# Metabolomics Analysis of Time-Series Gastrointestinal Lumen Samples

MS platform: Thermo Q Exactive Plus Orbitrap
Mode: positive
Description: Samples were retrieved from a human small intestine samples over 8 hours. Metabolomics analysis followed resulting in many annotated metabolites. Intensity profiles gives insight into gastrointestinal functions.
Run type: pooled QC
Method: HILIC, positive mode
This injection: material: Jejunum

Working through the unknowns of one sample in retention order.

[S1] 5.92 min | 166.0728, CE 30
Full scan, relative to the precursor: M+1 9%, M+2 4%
[166.0729, 1000] (C6H8N5O+ (precursor))
[149.0465, 26] (C6H5N4O+ loss of NH3)
[124.0874, 24]
-> Tentatively 1-Methylguanine, Cn1c(N)nc2nc[nH]c2c1=O (C6H7N5O, [M+H]+). A better scan would help confirm this. Confidence 0.63.
Possible structures for C6H7N5O [M+H]+ (probability): 0.63 1-Methylguanine, Cn1c(N)nc2nc[nH]c2c1=O | 0.37 none of these

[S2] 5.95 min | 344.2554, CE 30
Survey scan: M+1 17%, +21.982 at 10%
[86.0966, 1000] (C5H12N+)
[199.1810, 416] (C11H23N2O+ loss of C6H11NO3)
[227.1760, 275] (C12H23N2O2+ loss of C5H11NO2)
[231.1710, 139] (C11H23N2O3+ loss of C6H11NO)
[185.1653, 120] (C10H21N2O+ loss of C7H13NO3)
[72.0809, 68] (C4H10N+)
[213.1603, 47] (C11H21N2O2+ loss of C6H13NO2)
-> [M+H]+ of C17H33N3O4; a weak lead is Leu-Ile-Val, CCC(C)C(NC(=O)C(N)CC(C)C)C(=O)NC(C(=O)O)C(C)C or something close to it. Confidence 0.52.
Possible structures for C17H33N3O4 [M+H]+ (probability): 0.18 Ile-Ile-Val, CCC(C)C(N)C(=O)NC(C(=O)NC(C(=O)O)C(C)C)C(C)CC | 0.07 Leu-Ile-Val, CCC(C)C(NC(=O)C(N)CC(C)C)C(=O)NC(C(=O)O)C(C)C | 0.07 Ile-Leu-Val, CCC(C)C(N)C(=O)NC(CC(C)C)C(=O)NC(C(=O)O)C(C)C | 0.05 Leu-Leu-Val, CC(C)CC(N)C(=O)NC(CC(C)C)C(=O)NC(C(=O)O)C(C)C | 0.63 none of these

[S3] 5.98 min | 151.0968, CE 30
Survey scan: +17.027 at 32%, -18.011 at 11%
[89.0599, 1000] (C4H9O2+ loss of C2H6O2)
[147.1490, 46]
[92.1246, 41]
-> Likely formula C6H14O4 ([M+H]+, ion C6H15O4+). Confidence 0.85.
Possible structures for C6H14O4 [M+H]+ (probability): 0.41 Triethylene glycol, OCCOCCOCCO | 0.59 none of these

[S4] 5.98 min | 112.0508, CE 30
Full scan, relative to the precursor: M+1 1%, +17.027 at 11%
[112.0508, 1000] (C4H6N3O+ (precursor))
[95.0242, 108] (C4H3N2O+ loss of NH3)
[69.0450, 46] (C3H5N2+ loss of HNCO)
[94.0403, 15] (C4H4N3+ loss of H2O)
[70.0653, 5]
-> [M+H]+ of C4H5N3O, probably Cytosine, N=c1ccnc(O)[nH]1. Class: Diazines. Confidence 0.75.
Possible structures for C4H5N3O [M+H]+ (probability): 0.75 Cytosine, N=c1ccnc(O)[nH]1 | 0.25 none of these

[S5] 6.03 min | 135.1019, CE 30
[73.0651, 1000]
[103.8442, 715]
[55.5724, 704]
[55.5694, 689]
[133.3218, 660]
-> The ion is C6H15O3+. A better scan would help confirm this. Some main peaks are unassigned, so the spectrum may be mixed.

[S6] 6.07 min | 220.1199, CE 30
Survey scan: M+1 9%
[220.1197, 1000] (C10H14N5O+ (precursor))
[202.1094, 139] (C10H12N5+ loss of H2O)
[160.0622, 92] (C7H6N5+ loss of C3H8O)
[148.0621, 15] (C6H6N5+ loss of C4H8O)
[55.0274, 9]
[55.0309, 9]
-> [M+H]+ of C10H13N5O; a weak lead is Zeatin, CC(=CCNc1nc[nH]c2ncnc1-2)CO or something close to it. Class: Imidazopyrimidines. Confidence 0.64.
Possible structures for C10H13N5O [M+H]+ (probability): 0.47 Zeatin, CC(=CCNc1nc[nH]c2ncnc1-2)CO | 0.03 CC1(CCc2nc(N)c3[nH]cnc3n2)CO1 (in silico) | 0.50 none of these

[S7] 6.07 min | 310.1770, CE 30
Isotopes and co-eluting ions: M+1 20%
[130.0502, 1000] (C5H8NO3+ loss of C10H16N2O)
[265.1194, 282] (C13H17N2O4+ loss of C2H7N)
[129.0663, 155] (C5H9N2O2+ loss of C10H15NO2)
[147.0766, 130] (C5H11N2O3+ loss of C10H13NO)
[136.0764, 102] (C8H10NO+ loss of C7H14N2O3)
[248.0930, 101]
[84.0449, 62] (C4H6NO+)
[247.1089, 52] (C13H15N2O3+ loss of C2H9NO)
-> Ion formula probably C15H24N3O4+. Class: Carboxylic acids and derivatives. Confidence 0.89.

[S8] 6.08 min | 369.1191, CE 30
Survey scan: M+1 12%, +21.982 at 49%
[177.0551, 1000] (C10H9O3+ loss of C7H12O6)
[145.0288, 178] (C9H5O2+)
-> [M+H]+ of C17H20O9; probably 3-O-Feruloylquinic acid, COc1cc(C=CC(=O)OC2CC(O)(C(=O)O)CC(O)C2O)ccc1O or a near isomer. Confidence 0.84.
Possible structures for C17H20O9 [M+H]+ (probability): 0.48 3-O-Feruloylquinic acid, COc1cc(C=CC(=O)OC2CC(O)(C(=O)O)CC(O)C2O)ccc1O | 0.04 4-Feruloylquinic acid, COc1cc(C=CC(=O)OC2C(O)CC(O)(C(=O)O)CC2O)ccc1O | 0.04 COc1cc(C=CC(=O)OC2CC(O)(OC=O)CC(O)C2O)ccc1O | 0.03 COc1ccc(C=CC(=O)OC2CC(O)(C(=O)O)CC(O)C2O)cc1O | 0.41 none of these

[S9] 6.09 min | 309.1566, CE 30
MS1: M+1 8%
[130.0502, 1000] (C5H8NO3+ loss of C9H13N3O)
[265.1184, 515] (C13H17N2O4+ loss of CH4N2)
[215.1803, 324]
[145.1017, 147] (C11H13+ loss of C3H8N4O4)
[201.1651, 116]
[149.1331, 109] (C11H17+ loss of C3H4N4O4)
[199.1483, 104]
[295.2255, 103]
[117.8899, 95]
[129.0661, 94] (C5H9N2O2+ loss of C9H12N2O2)
-> Ion formula probably C14H21N4O4+. This ion alone may not settle the call. Confidence 0.65.

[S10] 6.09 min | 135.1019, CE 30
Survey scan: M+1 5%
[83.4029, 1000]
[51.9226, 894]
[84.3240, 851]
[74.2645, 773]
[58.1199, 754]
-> Ion formula probably C6H15O3+. A better scan would help confirm this. Some main peaks are unassigned, so the spectrum may be mixed.

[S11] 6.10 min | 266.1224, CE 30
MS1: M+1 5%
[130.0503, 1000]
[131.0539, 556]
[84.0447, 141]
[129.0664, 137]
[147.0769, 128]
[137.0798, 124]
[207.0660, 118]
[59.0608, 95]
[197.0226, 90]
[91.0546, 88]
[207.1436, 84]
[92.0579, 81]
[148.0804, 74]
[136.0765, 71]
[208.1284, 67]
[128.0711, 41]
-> [M+H]+ of C13H16N2O4, probably Phenylacetylglutamine, NC(=O)CCC(NC(=O)Cc1ccccc1)C(=O)O. Class: Carboxylic acids and derivatives. The selected precursor is its M+1 isotope peak. Confidence 0.77.

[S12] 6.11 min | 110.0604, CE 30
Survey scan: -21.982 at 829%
[110.0604, 1000] (C6H8NO+ (precursor))
[82.0652, 20] (C5H8N+ loss of CO)
[86.8766, 9]
-> Tentatively Cn1cccc1C=O (C6H7NO, [M+H]+). A better scan would help confirm this. Confidence 0.54.
Possible structures for C6H7NO [M+H]+ (probability): 0.54 Cn1cccc1C=O | 0.46 none of these

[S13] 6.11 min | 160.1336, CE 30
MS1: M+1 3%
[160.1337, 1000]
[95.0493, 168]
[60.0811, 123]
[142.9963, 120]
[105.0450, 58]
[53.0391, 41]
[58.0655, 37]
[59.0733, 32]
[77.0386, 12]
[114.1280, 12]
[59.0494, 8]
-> The ion is C8H18NO2+.

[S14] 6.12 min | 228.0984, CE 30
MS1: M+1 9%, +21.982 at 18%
[112.0508, 1000] (C4H6N3O+ loss of C5H8O3)
[95.0858, 71] (C7H11+ loss of C2H3N3O4)
[196.9088, 49]
[175.1488, 44]
[83.0856, 41] (C6H11+ loss of C3H3N3O4)
[109.1012, 40] (C8H13+ loss of CHN3O4)
[141.0007, 40]
-> [M+H]+ of C9H13N3O4; a weak lead is Deoxycytidine, N=c1ccn(C2CC(O)C(CO)O2)c(O)n1 or something close to it. Confidence 0.58.
Possible structures for C9H13N3O4 [M+H]+ (probability): 0.34 Deoxycytidine, N=c1ccn(C2CC(O)C(CO)O2)c(O)n1 | 0.04 CC1OC(n2ccc(N)nc2=O)C(O)C1O | 0.03 Pentopyranine-C, N=c1ccn(C2OCC(O)CC2O)c(O)n1 | 0.59 none of these

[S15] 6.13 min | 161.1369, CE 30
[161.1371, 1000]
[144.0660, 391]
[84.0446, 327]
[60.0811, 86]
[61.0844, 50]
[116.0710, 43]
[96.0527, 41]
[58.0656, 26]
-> The ion is C8H18NO2+. The selected precursor is its M+1 isotope peak.
